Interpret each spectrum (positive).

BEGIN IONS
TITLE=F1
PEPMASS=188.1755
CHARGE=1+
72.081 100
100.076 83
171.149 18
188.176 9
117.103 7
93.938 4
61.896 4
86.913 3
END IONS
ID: Tentatively N1-Acetylspermidine, CC(=O)NCCCNCCCCN (C9H21N3O, [M+H]+). Class: Carboximidic acids and derivatives. Observed at 1088 s. CE 35.
Possible structures for C9H21N3O [M+H]+ (probability): N1-Acetylspermidine, CC(=O)NCCCNCCCCN (0.51) | N8-Acetylspermidine, CC(=O)NCCCCNCCCN (0.06) | not listed (0.43)
Assigned peaks: 188.176 = precursor | 171.149 = C9H19N2O+ | 117.103 = C5H13N2O+ | 100.076 = C5H10NO+ | 72.081 = C4H10N+

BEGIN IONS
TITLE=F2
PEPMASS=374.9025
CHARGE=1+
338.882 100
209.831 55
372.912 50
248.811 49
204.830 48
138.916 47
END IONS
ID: Reads as inorganic or metal-containing ion. Observed at 1091 s. CE 35.

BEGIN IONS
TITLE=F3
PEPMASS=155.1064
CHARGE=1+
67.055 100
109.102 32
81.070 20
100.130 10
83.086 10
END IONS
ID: Ion C9H15O2+, likely [M+H]+ of C9H14O2; structure open. Observed at 1101 s. CE 35.
Assigned peaks: 109.102 = C8H13+ | 83.086 = C6H11+ | 81.070 = C6H9+ | 67.055 = C5H7+

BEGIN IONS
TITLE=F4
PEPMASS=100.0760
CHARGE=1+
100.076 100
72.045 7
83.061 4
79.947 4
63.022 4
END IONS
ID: Best ion formula, uncertain: C5H10NO+. May be an in-source fragment. Observed at 1124 s. CE 35.

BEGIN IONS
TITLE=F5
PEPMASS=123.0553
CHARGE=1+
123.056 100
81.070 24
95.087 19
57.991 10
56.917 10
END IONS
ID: Best ion formula, uncertain: C6H7N2O+. The spectrum may be mixed. Observed at 1127 s. CE 35.

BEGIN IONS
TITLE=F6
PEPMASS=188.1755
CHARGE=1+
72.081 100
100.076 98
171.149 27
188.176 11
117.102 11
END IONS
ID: Tentatively N1-Acetylspermidine, CC(=O)NCCCNCCCCN (C9H21N3O, [M+H]+). Class: Carboximidic acids and derivatives. Observed at 1134 s. CE 35.
Possible structures for C9H21N3O [M+H]+ (probability): N1-Acetylspermidine, CC(=O)NCCCNCCCCN (0.52) | N8-Acetylspermidine, CC(=O)NCCCCNCCCN (0.06) | not listed (0.42)
Assigned peaks: 188.176 = precursor | 171.149 = C9H19N2O+ | 117.102 = C5H13N2O+ | 100.076 = C5H10NO+ | 72.081 = C4H10N+

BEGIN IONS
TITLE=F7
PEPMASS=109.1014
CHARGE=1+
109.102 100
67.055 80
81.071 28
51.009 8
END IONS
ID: The ion is C8H13+. This scan alone may not settle the call. Observed at 1147 s. CE 35.
Possible structures for C8H14O [M+H-H2O]+ (probability): Cyclooctanone, O=C1CCCCCCC1 (0.06) | not listed (0.94)
Assigned peaks: 109.102 = precursor | 81.071 = C6H9+ | 67.055 = C5H7+

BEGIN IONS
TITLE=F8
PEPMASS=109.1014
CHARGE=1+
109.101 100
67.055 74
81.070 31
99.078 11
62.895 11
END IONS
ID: The ion is C8H13+. This scan alone may not settle the call. Observed at 1170 s. CE 35.
Assigned peaks: 109.101 = precursor | 81.070 = C6H9+ | 67.055 = C5H7+

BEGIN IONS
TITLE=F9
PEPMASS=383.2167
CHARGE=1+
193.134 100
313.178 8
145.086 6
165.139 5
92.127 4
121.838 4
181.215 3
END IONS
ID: Ranked ion formulas (unconfirmed): C19H31N2O6+ (63% of fragment height). The first would be C19H30N2O6 as [M+H]+. Assuming C19H31N2O6+: main product ions: 193.134 C11H17N2O+, 165.139 C10H17N2+, 145.086 C7H13O3+. Observed at 1170 s. CE 35.

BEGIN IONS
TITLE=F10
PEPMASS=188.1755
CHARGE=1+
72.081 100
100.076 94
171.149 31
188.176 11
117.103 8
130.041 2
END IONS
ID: Tentatively N1-Acetylspermidine, CC(=O)NCCCNCCCCN (C9H21N3O, [M+H]+). Class: Carboximidic acids and derivatives. Observed at 1180 s. CE 35.
Possible structures for C9H21N3O [M+H]+ (probability): N1-Acetylspermidine, CC(=O)NCCCNCCCCN (0.52) | N8-Acetylspermidine, CC(=O)NCCCCNCCCN (0.06) | not listed (0.42)
Assigned peaks: 188.176 = precursor | 171.149 = C9H19N2O+ | 117.103 = C5H13N2O+ | 100.076 = C5H10NO+ | 72.081 = C4H10N+

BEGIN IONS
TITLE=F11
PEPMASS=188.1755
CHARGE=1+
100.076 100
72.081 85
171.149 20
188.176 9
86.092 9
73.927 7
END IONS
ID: Likely N1-Acetylspermidine, CC(=O)NCCCNCCCCN or a close isomer (C9H21N3O, [M+H]+). Class: Carboximidic acids and derivatives. Observed at 1216 s. CE 35.
Possible structures for C9H21N3O [M+H]+ (probability): N1-Acetylspermidine, CC(=O)NCCCNCCCCN (0.44) | not listed (0.56)
Assigned peaks: 188.176 = precursor | 171.149 = C9H19N2O+ | 100.076 = C5H10NO+ | 72.081 = C4H10N+

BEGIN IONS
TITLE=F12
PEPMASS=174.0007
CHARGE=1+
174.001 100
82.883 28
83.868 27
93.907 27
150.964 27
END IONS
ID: Reads as inorganic or metal-containing ion. Observed at 1269 s. CE 35.

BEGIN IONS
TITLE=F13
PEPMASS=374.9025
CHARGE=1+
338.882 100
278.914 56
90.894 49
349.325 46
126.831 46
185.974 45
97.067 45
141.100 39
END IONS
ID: Reads as inorganic or metal-containing ion. Observed at 1285 s. CE 35.

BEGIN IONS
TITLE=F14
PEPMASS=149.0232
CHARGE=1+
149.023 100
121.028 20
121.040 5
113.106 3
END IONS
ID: Best ion formula, uncertain: C8H5O3+. Observed at 1325 s. CE 35.
Assigned peaks: 149.023 = precursor | 121.028 = C7H5O2+

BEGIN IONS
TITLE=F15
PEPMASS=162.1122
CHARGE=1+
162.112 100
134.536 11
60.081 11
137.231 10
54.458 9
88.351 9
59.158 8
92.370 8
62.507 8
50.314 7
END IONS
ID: The ion is C7H16NO3+. This scan alone may not settle the call. Observed at 1341 s. CE 35.

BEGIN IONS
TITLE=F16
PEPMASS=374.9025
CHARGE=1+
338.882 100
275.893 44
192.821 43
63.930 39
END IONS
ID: Reads as inorganic or metal-containing ion. Observed at 1357 s. CE 35.

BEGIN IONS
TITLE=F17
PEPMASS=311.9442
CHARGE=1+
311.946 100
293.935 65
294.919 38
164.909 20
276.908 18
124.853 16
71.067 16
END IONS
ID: Reads as inorganic or metal-containing ion. Observed at 1361 s. CE 35.

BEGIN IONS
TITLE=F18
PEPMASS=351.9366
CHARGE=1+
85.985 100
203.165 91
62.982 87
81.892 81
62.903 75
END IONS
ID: Reads as inorganic or metal-containing ion. Observed at 1361 s. CE 35.

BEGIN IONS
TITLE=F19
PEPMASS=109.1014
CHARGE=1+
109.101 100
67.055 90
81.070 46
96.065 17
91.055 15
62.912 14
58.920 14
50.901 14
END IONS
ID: The ion is C8H13+. This scan alone may not settle the call. Observed at 1364 s. CE 35.
Assigned peaks: 109.101 = precursor | 81.070 = C6H9+ | 67.055 = C5H7+

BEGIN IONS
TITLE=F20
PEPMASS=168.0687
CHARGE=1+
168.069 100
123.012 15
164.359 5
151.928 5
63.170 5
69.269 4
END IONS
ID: The ion is C5H14NO3S+. May be an in-source fragment. Observed at 1374 s. CE 35.

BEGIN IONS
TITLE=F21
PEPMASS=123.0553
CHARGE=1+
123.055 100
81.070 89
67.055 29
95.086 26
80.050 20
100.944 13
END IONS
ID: The ion is C6H7N2O+. The spectrum may be mixed. Observed at 1380 s. CE 35.

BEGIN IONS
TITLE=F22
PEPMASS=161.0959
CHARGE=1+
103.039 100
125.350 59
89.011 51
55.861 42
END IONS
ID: Best ion formula, uncertain: C11H13O+. This scan alone may not settle the call. Much of the strong signal is not assigned to this ion. Observed at 1396 s. CE 35.

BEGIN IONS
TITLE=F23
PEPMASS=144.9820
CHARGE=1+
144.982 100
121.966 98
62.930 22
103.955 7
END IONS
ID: Reads as inorganic or metal-containing ion. Observed at 1396 s. CE 35.

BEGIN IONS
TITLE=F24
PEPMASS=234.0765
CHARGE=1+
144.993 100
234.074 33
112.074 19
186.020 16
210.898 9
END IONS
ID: Tentatively C[N+](C)(CCO)CCCS(=O)(=O)[O-] (C7H17NO4S, [M+Na]+). Class: Organic sulfonic acids and derivatives. Observed at 1403 s. CE 35.
Possible structures for C7H17NO4S [M+Na]+ (probability): C[N+](C)(CCO)CCCS(=O)(=O)[O-] (0.53) | not listed (0.47)
Assigned peaks: 144.993 = C3H6NaO3S+ | 112.074 = C4H11NNaO+

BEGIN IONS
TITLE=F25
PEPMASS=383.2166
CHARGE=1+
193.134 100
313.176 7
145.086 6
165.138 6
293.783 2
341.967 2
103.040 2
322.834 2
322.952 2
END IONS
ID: Ranked ion formulas (unconfirmed): C19H31N2O6+ (76% of fragment height). The first would be C19H30N2O6 as [M+H]+. Assuming C19H31N2O6+: main product ions: 313.176 C15H25N2O5+, 193.134 C11H17N2O+, 165.138 C10H17N2+, 145.086 C7H13O3+. Observed at 1429 s. CE 35.

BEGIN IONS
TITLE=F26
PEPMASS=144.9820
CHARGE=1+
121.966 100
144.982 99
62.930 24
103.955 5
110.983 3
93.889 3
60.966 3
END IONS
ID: Reads as inorganic or metal-containing ion. Observed at 1443 s. CE 35.

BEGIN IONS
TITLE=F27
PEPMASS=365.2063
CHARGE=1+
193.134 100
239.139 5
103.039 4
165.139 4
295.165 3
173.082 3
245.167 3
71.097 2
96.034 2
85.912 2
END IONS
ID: Ranked ion formulas (unconfirmed): C19H29N2O5+ (76% of fragment height). The first would be C19H28N2O5 as [M+H]+. Assuming C19H29N2O5+: main product ions: 239.139 C12H19N2O3+, 193.134 C11H17N2O+. Observed at 1446 s. CE 35.

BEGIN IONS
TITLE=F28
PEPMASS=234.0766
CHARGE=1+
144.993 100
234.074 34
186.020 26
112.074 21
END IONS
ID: Tentatively C[N+](C)(CCO)CCCS(=O)(=O)[O-] (C7H17NO4S, [M+Na]+). Class: Organic sulfonic acids and derivatives. Observed at 1450 s. CE 35.
Possible structures for C7H17NO4S [M+Na]+ (probability): C[N+](C)(CCO)CCCS(=O)(=O)[O-] (0.53) | not listed (0.47)
Assigned peaks: 144.993 = C3H6NaO3S+ | 112.074 = C4H11NNaO+

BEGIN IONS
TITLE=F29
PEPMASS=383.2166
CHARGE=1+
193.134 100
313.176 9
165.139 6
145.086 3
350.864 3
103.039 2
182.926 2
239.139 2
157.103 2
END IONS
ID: Ranked ion formulas (unconfirmed): C19H31N2O6+ (75% of fragment height). The first would be C19H30N2O6 as [M+H]+. Assuming C19H31N2O6+: fragment formulas: 313.176 C15H25N2O5+, 193.134 C11H17N2O+, 165.139 C10H17N2+. Observed at 1453 s. CE 35.

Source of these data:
Source: Mus musculus
Instrument: Thermo Q Exactive Orbitrap
Study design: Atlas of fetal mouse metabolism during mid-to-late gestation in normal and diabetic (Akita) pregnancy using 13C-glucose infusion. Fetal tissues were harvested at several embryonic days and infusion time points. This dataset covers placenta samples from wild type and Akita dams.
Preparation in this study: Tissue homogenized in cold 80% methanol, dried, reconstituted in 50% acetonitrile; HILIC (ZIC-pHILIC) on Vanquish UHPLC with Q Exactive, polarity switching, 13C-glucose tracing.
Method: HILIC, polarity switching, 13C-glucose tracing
Genotype: wild type
Material: placenta
This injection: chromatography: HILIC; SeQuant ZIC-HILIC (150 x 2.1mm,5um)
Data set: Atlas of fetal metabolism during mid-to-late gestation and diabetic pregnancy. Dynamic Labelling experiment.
